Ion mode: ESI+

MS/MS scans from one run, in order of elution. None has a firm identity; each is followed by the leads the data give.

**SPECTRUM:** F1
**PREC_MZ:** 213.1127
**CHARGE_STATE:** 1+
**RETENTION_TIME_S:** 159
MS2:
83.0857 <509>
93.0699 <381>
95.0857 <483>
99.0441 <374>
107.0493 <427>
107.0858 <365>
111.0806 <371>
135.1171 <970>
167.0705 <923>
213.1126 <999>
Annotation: Likely formula C11H16O4 ([M+H]+, ion C11H17O4+). Confidence 0.87.
Annotated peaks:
- 83.0857 C6H11+ loss of C5H6O4
- 93.0699 C7H9+ loss of C4H8O4
- 95.0857 C7H11+ loss of C4H6O4
- 99.0441 C5H7O2+ loss of C6H10O2
- 107.0493 C7H7O+ loss of C4H10O3
- 107.0858 C8H11+ loss of C3H6O4
- 111.0806 C7H11O+ loss of C4H6O3
- 135.1171 C10H15+ loss of CH2O4
- 167.0705 C9H11O3+ loss of C2H6O
- 213.1126 C11H17O4+ precursor
Possible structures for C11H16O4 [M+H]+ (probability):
- 0.14 4-(3-hydroxypropyl)-2,6-dimethoxyphenol, COc1cc(CCCO)cc(OC)c1O
- 0.86 other

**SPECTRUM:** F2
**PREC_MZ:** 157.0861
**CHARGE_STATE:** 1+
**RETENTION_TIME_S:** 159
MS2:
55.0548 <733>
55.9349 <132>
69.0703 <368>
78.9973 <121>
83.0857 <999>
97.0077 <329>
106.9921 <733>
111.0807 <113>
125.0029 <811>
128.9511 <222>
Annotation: Likely formula C8H12O3 ([M+H]+, ion C8H13O3+). Much of the strong signal is not assigned to this ion.

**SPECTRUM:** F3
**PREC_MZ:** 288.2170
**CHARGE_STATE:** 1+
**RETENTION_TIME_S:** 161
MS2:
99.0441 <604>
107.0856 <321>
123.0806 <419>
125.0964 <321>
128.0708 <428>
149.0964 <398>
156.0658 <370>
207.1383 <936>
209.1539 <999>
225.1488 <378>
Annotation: Tentative composition C15H30NO4+. Confidence 0.56.
Annotated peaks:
- 99.0441 C5H7O2+ loss of C10H23NO2
- 107.0856 C8H11+ loss of C7H19NO4
- 123.0806 C8H11O+ loss of C7H19NO3
- 125.0964 C8H13O+ loss of C7H17NO3
- 128.0708 C6H10NO2+ loss of C9H20O2
- 149.0964 C10H13O+ loss of C5H17NO3
- 156.0658 C7H10NO3+ loss of C8H20O
- 207.1383 C13H19O2+ loss of C2H11NO2
- 209.1539 C13H21O2+ loss of C2H9NO2
- 225.1488 C13H21O3+ loss of C2H9NO

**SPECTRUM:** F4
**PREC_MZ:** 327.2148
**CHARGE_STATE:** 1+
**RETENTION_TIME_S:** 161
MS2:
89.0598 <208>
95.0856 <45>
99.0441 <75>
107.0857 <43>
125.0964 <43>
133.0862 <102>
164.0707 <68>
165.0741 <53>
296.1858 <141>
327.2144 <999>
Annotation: Fragments with one fitting formula: 133.0862 C6H13O3+, 125.0964 C8H13O+, 107.0857 C8H11+, 99.0441 C5H7O2+, 95.0856 C7H11+, 89.0598 C4H9O2+.

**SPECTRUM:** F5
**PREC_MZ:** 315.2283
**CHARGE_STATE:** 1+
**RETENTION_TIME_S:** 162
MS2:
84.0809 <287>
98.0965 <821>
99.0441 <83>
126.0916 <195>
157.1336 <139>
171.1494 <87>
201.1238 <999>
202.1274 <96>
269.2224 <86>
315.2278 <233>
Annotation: Tentative composition C16H31N2O4+. Confidence 0.81.
Annotated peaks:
- 84.0809 C5H10N+
- 98.0965 C6H12N+
- 99.0441 C5H7O2+
- 126.0916 C7H12NO+ loss of C9H19NO3
- 157.1336 C8H17N2O+ loss of C8H14O3
- 171.1494 C9H19N2O+ loss of C7H12O3
- 201.1238 C9H17N2O3+ loss of C7H14O
- 269.2224 C15H29N2O2+ loss of CH2O2
- 315.2278 C16H31N2O4+ precursor

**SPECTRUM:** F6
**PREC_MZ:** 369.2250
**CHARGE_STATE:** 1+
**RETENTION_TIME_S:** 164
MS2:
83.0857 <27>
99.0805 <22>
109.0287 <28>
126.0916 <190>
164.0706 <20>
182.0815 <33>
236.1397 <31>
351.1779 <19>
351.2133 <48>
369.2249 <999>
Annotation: Tentative composition C18H34NaO6+. A better scan would help confirm this.

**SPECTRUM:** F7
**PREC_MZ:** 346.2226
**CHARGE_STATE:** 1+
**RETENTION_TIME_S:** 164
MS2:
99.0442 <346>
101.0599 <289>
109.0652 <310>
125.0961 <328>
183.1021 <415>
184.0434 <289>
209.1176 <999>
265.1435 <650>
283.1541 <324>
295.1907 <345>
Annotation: Likely formula C17H28O6 ([M+NH4]+, ion C17H32NO6+). Confidence 0.78.
Annotated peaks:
- 99.0442 C5H7O2+
- 101.0599 C5H9O2+
- 109.0652 C7H9O+
- 125.0961 C8H13O+
- 183.1021 C10H15O3+ loss of C7H17NO3
- 265.1435 C15H21O4+ loss of C2H11NO2
- 283.1541 C15H23O5+ loss of C2H9NO

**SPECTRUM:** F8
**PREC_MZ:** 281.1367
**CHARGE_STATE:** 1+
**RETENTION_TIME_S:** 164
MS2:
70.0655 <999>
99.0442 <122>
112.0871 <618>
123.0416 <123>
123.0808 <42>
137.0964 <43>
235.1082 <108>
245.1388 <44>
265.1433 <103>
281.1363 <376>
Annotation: Fragments with one fitting formula: 112.0871 C5H10N3+, 99.0442 C5H7O2+, 70.0655 C4H8N+.
